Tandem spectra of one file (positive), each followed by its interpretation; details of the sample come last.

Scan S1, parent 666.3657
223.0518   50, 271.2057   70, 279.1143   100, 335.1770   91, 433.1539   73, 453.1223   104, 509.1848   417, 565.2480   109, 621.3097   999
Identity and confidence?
Neutral losses: C2H7N to 621.3097. Tentative formulas, best first: C29H57NNaO14+, score 0.16. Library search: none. Eluted at 2267 s.

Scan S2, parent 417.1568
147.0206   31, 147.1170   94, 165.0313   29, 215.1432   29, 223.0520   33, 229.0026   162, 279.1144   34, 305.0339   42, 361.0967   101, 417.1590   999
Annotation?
Likely formula C19H30O6P2 ([M+H]+, ion C19H31O6P2+). (p = 0.81). Eluted at 2272 s.
Peak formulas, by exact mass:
417.1590 = C19H31O6P2+ (precursor)
361.0967 = C15H23O6P2+ (C4H8 lost)
305.0339 = C11H15O6P2+ (C8H16 lost)
279.1144 = C15H20O3P+ (C4H11O3P lost)
229.0026 = C5H11O6P2+ (C14H20 lost)
223.0520 = C11H12O3P+ (C8H19O3P lost)
215.1432 = C15H19O+
147.1170 = C11H15+
147.0206 = C5H8O3P+
Candidates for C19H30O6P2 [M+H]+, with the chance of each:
CC(C)(C)c1ccc(OP2OCC3(COP(O)OC3)CO2)c(C(C)(C)C)c1: 0.56
other: 0.44

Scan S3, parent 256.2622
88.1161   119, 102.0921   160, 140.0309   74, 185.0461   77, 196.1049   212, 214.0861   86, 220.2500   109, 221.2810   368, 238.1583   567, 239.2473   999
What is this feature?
Ion formula probably C16H34NO+. This scan alone may not settle the call. Some main peaks are unassigned, so the spectrum may be mixed. Eluted at 2275 s.

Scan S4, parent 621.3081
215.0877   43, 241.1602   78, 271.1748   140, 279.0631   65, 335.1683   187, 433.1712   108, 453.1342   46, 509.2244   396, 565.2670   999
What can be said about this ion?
Ion formula C33H51O7P2+; adduct and structure open. This scan alone may not settle the call. Eluted at 2277 s.

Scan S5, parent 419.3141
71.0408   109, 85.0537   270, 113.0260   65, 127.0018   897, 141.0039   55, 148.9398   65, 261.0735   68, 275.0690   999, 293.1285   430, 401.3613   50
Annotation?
Ion formula C26H43O4+; adduct and structure open. This scan alone may not settle the call. Some main peaks are unassigned, so the spectrum may be mixed. Eluted at 2278 s.

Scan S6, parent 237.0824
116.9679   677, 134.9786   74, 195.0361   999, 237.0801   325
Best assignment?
Probably not a sample metabolite as such: calcium adduct ion, CaC8H21O3S+. (p = 0.93). Eluted at 2282 s.

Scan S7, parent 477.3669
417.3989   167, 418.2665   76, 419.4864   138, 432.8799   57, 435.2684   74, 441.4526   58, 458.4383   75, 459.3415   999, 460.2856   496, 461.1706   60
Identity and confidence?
Ion formula probably C28H49N2O4+. This scan alone may not settle the call. Eluted at 2286 s.

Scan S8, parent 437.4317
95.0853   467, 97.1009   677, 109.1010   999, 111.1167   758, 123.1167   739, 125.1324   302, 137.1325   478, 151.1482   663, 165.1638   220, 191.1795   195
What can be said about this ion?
Likely formula C29H56O2 ([M+H]+, ion C29H57O2+). (p = 0.86). Eluted at 2288 s.
Peak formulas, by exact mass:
191.1795 = C14H23+
165.1638 = C12H21+
151.1482 = C11H19+
137.1325 = C10H17+
125.1324 = C9H17+
123.1167 = C9H15+
111.1167 = C8H15+
109.1010 = C8H13+
97.1009 = C7H13+
95.0853 = C7H11+

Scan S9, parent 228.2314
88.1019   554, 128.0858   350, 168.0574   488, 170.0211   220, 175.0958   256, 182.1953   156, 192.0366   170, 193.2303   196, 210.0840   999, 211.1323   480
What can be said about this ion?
Ion formula probably C14H30NO+. Some main peaks are unassigned, so the spectrum may be mixed. Eluted at 2291 s.

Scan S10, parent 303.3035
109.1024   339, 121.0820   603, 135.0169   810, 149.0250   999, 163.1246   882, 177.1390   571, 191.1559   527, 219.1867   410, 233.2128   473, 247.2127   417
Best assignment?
Ion formula C22H39+; adduct and structure open. This scan alone may not settle the call. Some main peaks are unassigned, so the spectrum may be mixed. Eluted at 2292 s.

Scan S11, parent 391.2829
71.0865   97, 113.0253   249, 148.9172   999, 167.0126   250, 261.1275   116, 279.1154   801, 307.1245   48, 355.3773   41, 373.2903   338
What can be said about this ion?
Ion formula probably C24H39O4+. This scan alone may not settle the call. Some main peaks are unassigned, so the spectrum may be mixed. Eluted at 2306 s.

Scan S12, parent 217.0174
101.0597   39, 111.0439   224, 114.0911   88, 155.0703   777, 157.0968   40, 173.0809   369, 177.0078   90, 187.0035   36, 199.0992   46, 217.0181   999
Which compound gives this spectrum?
Low-mass fragments fit 111.0439 C6H7O2+. No confident formula. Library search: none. Eluted at 2307 s.

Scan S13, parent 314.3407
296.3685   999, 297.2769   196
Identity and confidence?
Ion formula probably C20H44NO+. This scan alone may not settle the call. Eluted at 2312 s.

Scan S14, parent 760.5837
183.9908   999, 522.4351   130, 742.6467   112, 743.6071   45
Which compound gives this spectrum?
Ion formula C42H83NO8P+; adduct and structure open. This scan alone may not settle the call. Eluted at 2315 s.

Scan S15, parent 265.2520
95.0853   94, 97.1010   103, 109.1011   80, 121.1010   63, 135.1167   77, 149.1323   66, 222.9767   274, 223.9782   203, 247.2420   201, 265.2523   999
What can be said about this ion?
Ion formula C18H33O+; adduct and structure open. Likely class: Fatty Acyls. (p = 1.00). Eluted at 2316 s.
Peak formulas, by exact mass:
265.2523 = C18H33O+ (precursor)
247.2420 = C18H31+ (H2O lost)
149.1323 = C11H17+ (C7H16O lost)
135.1167 = C10H15+ (C8H18O lost)
121.1010 = C9H13+ (C9H20O lost)
109.1011 = C8H13+ (C10H20O lost)
97.1010 = C7H13+ (C11H20O lost)
95.0853 = C7H11+ (C11H22O lost)

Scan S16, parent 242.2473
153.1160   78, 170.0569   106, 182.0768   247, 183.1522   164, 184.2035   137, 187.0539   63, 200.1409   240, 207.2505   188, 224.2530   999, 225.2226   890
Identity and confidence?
Ion formula probably C15H32NO+. This scan alone may not settle the call. Some main peaks are unassigned, so the spectrum may be mixed. Eluted at 2326 s.

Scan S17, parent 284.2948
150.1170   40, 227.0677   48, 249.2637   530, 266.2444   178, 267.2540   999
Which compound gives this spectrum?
Ion formula C18H38NO+; adduct and structure open. This scan alone may not settle the call. Eluted at 2327 s.

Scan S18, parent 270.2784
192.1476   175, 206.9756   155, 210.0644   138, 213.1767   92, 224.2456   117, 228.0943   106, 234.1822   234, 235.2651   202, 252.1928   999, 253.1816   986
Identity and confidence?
Ion formula probably C17H36NO+. This scan alone may not settle the call. Some main peaks are unassigned, so the spectrum may be mixed. Eluted at 2336 s.

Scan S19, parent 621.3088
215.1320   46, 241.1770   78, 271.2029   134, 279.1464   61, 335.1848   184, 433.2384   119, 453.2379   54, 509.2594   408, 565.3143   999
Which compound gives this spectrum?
Ion formula C33H51O7P2+; adduct and structure open. This scan alone may not settle the call. Eluted at 2341 s.

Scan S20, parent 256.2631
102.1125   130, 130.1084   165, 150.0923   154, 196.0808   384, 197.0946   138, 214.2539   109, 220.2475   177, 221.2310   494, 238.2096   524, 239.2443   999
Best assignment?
Ion formula probably C16H34NO+. Some main peaks are unassigned, so the spectrum may be mixed. Eluted at 2345 s.

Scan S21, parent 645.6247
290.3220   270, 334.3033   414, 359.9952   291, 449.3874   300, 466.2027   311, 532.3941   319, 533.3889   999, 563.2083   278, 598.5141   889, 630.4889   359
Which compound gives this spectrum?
Ion formula C40H82N2NaO2+; adduct and structure open. This ion alone may not settle the call. Eluted at 2345 s.

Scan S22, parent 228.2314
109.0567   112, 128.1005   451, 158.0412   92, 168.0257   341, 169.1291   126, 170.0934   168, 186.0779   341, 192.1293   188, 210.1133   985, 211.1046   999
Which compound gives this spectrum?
Ion formula probably C14H30NO+. This scan alone may not settle the call. Some main peaks are unassigned, so the spectrum may be mixed. Eluted at 2348 s.

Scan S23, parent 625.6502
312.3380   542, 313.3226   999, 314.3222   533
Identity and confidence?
Ion formula probably C40H83N2O2+. What was isolated is the M+2 isotope of that ion. (p = 0.53). Eluted at 2350 s.

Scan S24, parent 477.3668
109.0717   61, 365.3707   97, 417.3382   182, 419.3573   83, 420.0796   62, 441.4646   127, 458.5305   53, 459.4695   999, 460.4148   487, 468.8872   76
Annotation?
Ion formula C28H49N2O4+; adduct and structure open. This scan alone may not settle the call. Eluted at 2351 s.

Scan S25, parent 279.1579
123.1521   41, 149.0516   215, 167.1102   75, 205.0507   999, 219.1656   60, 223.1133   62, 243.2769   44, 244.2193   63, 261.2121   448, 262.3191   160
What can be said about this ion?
Ion formula C16H23O4+; adduct and structure open. This scan alone may not settle the call. Some main peaks are unassigned, so the spectrum may be mixed. Eluted at 2357 s.

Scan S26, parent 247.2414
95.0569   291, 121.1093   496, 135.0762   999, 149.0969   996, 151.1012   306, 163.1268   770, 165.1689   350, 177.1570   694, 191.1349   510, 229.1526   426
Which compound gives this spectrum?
Ion formula C18H31+; adduct and structure open. This scan alone may not settle the call. Some main peaks are unassigned, so the spectrum may be mixed. Eluted at 2361 s.

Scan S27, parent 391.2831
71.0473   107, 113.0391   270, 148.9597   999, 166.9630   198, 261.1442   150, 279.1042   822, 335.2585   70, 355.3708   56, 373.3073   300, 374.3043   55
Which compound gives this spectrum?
Ion formula probably C24H39O4+. Some main peaks are unassigned, so the spectrum may be mixed. Eluted at 2366 s.

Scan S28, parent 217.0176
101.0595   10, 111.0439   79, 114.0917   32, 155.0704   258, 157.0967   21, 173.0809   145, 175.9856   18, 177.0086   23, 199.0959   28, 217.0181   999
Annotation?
Low-mass fragments fit 111.0439 C6H7O2+. No confident formula. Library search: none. Eluted at 2368 s.

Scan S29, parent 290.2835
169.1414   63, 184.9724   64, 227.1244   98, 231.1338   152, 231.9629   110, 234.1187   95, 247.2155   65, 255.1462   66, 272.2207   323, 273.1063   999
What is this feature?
Ion formula probably C20H36N+. This scan alone may not settle the call. Eluted at 2370 s.

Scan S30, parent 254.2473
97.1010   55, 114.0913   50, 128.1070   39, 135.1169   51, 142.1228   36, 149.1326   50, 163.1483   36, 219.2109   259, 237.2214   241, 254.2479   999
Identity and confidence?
Tentatively the lipid FA 16:1 amide (C16H31NO, [M+H]+). (p = 0.56). Eluted at 2375 s.
Peak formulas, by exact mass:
254.2479 = C16H32NO+ (precursor)
237.2214 = C16H29O+ (NH3 lost)
219.2109 = C16H27+ (H2O + NH3 lost)
142.1228 = C8H16NO+ (C8H16 lost)
135.1169 = C10H15+ (C6H17NO lost)
128.1070 = C7H14NO+ (C9H18 lost)
114.0913 = C6H12NO+ (C10H20 lost)
97.1010 = C7H13+ (C9H19NO lost)

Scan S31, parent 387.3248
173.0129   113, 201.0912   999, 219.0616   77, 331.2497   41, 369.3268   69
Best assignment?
Tentative formulas, best first: C26H43O2+, score 0.35. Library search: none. Eluted at 2377 s.

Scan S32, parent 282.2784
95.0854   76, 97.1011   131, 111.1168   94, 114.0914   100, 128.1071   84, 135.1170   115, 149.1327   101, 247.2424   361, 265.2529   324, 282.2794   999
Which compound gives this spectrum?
Tentatively the lipid FA 18:1 amide (C18H35NO, [M+H]+). (p = 0.61). Eluted at 2381 s.
Peak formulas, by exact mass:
282.2794 = C18H36NO+ (precursor)
265.2529 = C18H33O+ (NH3 lost)
247.2424 = C18H31+ (H2O + NH3 lost)
149.1327 = C11H17+ (C7H19NO lost)
135.1170 = C10H15+ (C8H21NO lost)
128.1071 = C7H14NO+ (C11H22 lost)
114.0914 = C6H12NO+ (C12H24 lost)
111.1168 = C8H15+ (C10H21NO lost)
97.1011 = C7H13+ (C11H23NO lost)
95.0854 = C7H11+ (C11H25NO lost)

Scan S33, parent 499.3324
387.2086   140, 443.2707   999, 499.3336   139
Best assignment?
Ion formula probably C31H48O3P+. Likely class: Benzene and substituted derivatives. (p = 0.59). Eluted at 2392 s.
Peak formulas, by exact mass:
499.3336 = C31H48O3P+ (precursor)
443.2707 = C27H40O3P+ (C4H8 lost)
387.2086 = C23H32O3P+ (C8H16 lost)

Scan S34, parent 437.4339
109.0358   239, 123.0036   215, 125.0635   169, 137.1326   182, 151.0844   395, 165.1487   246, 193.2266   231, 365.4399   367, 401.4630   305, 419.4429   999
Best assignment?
Ion formula C29H57O2+; adduct and structure open. This scan alone may not settle the call. Some main peaks are unassigned, so the spectrum may be mixed. Eluted at 2396 s.

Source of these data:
Organism: Homo sapiens
Mass spectrometer: LTQ Orbitrap Velos
Preparation in this study: MPLEx chloroform/methanol extraction; lipid (organic) phase dried and analysed by LC-MS/MS in positive mode on an LTQ Orbitrap Velos.
Study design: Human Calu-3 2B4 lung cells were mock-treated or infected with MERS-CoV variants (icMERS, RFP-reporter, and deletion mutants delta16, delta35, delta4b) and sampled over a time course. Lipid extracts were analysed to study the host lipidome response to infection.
Method: lipidomics, positive mode
Material: Calu-3 2B4 cells
Time: 7 hours
Treatment: mock infection
Project: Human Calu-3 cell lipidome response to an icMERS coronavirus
